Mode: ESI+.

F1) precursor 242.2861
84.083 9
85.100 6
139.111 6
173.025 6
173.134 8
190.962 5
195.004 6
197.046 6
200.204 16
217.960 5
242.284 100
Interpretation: Tentative composition C16H36N+. This scan alone may not settle the call. Observed at 5.2 min.

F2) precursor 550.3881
104.105 5
111.118 2
184.075 65 C5H15NO4P+
221.958 4
280.064 4
286.886 2
288.900 4
297.020 3
322.820 2
335.015 3
357.226 3
357.983 4
367.307 3
371.180 3
384.940 4
400.776 3
404.478 3
410.272 2
443.783 4
449.208 4
461.290 3
470.259 3
475.319 3
485.007 3
485.815 3
499.756 2
504.162 3
509.200 3
526.974 3
530.251 4
532.358 5
537.012 2
546.922 4
548.150 3
548.300 6
550.386 100 C28H57NO7P+ precursor
Interpretation: C28H57NO7P+; most likely C28H56NO7P as [M+H]+. No structure assigned. Observed at 5.2 min.

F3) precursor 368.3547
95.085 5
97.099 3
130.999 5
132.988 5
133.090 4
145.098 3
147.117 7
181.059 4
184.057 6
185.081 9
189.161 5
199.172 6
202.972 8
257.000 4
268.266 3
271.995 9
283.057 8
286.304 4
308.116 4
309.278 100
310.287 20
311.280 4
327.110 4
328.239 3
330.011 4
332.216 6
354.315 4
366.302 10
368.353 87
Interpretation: Tentative composition C23H46NO2+. Observed at 5.3 min.

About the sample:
Sample origin: Mus musculus
Mass spectrometer: Bruker impact HD (Q-TOF)
Preparation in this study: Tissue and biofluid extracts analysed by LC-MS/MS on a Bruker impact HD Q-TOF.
This injection: treatment: saline (vehicle control); time: embryonic day 17.5; material: fetal brain
Title: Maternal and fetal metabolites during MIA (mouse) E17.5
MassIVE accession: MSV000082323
